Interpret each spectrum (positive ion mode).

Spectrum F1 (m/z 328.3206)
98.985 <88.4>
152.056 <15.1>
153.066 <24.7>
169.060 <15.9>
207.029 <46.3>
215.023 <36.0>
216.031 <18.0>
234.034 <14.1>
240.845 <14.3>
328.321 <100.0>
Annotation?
Ion formula C20H42NO2+; adduct and structure open. Much of the strong signal is not assigned to this ion. Eluted at 29.1 min.

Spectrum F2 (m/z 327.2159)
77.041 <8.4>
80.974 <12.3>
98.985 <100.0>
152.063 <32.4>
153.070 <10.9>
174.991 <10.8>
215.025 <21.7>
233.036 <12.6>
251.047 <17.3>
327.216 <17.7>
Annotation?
Best ion formula, uncertain: C18H31O5+. This spectrum alone may not be enough to confirm it. Much of the strong signal is not assigned to this ion. Eluted at 29.1 min.

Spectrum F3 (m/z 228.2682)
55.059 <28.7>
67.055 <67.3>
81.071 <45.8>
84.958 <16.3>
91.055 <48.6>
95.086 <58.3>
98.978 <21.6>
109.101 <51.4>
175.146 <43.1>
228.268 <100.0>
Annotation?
Best ion formula, uncertain: C15H34N+. Eluted at 29.2 min.

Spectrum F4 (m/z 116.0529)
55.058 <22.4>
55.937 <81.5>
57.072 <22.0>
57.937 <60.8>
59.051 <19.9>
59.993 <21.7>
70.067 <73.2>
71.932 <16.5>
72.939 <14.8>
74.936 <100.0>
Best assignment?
Best ion formula, uncertain: C5H10NS+. This spectrum alone may not be enough to confirm it. Much of the strong signal is not assigned to this ion. Eluted at 29.3 min.

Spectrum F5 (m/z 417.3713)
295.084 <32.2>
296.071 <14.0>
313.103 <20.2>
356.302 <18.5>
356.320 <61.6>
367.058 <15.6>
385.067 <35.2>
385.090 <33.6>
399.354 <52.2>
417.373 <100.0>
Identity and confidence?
Unknown. Eluted at 29.3 min.

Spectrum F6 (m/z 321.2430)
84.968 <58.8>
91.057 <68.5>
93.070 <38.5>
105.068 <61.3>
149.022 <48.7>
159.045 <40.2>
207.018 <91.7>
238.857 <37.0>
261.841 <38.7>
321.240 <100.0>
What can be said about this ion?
Best ion formula, uncertain: C20H33O3+. Much of the strong signal is not assigned to this ion. Eluted at 29.4 min.

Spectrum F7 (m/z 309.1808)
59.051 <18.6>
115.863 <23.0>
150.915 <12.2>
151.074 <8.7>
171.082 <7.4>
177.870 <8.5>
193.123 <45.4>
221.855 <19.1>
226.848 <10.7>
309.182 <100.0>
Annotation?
Best ion formula, uncertain: C16H25N2O4+. Eluted at 29.4 min.

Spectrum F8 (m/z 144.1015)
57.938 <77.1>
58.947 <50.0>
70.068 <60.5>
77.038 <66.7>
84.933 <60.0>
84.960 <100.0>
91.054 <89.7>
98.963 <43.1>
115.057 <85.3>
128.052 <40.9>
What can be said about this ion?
Best ion formula, uncertain: C7H14NO2+. Much of the strong signal is not assigned to this ion. Eluted at 29.6 min.

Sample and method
Source given for the study: vinegar
MS platform: Agilent 5977B,  TripleTOF5600
Run details: material: commercial vinegar
Project: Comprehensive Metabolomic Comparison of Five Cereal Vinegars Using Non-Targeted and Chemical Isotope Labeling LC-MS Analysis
